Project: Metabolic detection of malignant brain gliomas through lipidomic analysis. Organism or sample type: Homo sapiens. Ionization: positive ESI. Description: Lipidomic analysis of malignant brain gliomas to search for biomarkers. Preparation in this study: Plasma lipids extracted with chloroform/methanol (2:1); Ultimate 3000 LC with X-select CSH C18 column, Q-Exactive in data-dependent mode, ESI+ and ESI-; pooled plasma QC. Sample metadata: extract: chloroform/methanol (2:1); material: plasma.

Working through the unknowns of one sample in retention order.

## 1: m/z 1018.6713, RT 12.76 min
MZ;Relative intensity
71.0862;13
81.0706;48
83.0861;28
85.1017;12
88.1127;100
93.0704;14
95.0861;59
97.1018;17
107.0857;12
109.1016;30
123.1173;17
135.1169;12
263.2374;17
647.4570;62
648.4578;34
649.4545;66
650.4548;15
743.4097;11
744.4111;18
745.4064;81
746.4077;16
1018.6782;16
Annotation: Fragments with one fitting formula: 123.1173 C9H15+, 109.1016 C8H13+, 107.0857 C8H11+, 97.1018 C7H13+, 95.0861 C7H11+, 93.0704 C7H9+, 88.1127 C5H14N+, 85.1017 C6H13+, 83.0861 C6H11+, 81.0706 C6H9+, 71.0862 C5H11+.

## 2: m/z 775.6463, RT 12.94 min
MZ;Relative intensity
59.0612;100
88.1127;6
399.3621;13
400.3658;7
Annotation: Fragments with one fitting formula: 88.1127 C5H14N+, 59.0612 C2H7N2+.

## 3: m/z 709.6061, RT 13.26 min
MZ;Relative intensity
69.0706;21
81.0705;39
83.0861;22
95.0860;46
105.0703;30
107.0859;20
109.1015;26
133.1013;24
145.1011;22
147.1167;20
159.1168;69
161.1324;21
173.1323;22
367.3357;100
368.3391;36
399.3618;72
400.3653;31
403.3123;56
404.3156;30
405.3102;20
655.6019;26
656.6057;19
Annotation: Tentative composition C44H83ClNO3+. What was isolated is the M+1 isotope of that ion.

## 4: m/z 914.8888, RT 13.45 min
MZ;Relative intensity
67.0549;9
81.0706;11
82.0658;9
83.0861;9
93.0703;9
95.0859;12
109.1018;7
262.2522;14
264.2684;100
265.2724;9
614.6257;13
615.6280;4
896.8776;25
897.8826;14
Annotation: C60H116NO4+; most likely C60H115NO4 as [M+H]+. No structure assigned.
Assigned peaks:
896.8776 C60H114NO3+ loss of H2O
614.6257 C42H80NO+
264.2684 C18H34N+
262.2522 C18H32N+
109.1018 C8H13+
95.0859 C7H11+
93.0703 C7H9+
83.0861 C6H11+
82.0658 C5H8N+
81.0706 C6H9+
67.0549 C5H7+
Candidates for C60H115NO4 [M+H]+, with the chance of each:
CCCCCCCCC=CCCCCCCCC(=O)OCC(NC(=O)CCCCCCCCCCCCCCCCCCCCCCC)C(O)C=CCCCCCCCCCCCCC (in silico) 0.18
none of these 0.82

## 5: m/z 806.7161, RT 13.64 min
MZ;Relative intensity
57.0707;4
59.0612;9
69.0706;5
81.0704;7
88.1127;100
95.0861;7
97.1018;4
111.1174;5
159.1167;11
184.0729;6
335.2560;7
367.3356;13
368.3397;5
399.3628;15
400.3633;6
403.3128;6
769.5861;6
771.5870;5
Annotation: Fragments with one fitting formula: 95.0861 C7H11+, 88.1127 C5H14N+, 81.0704 C6H9+, 69.0706 C5H9+, 59.0612 C2H7N2+.

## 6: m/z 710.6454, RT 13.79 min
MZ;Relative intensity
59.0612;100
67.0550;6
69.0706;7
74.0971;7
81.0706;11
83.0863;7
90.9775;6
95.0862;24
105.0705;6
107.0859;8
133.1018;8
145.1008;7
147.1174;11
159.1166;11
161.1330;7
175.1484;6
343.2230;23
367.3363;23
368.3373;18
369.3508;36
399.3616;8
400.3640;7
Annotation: The ion is C47H84NO3+. Some main peaks are unassigned, so the spectrum may be mixed.
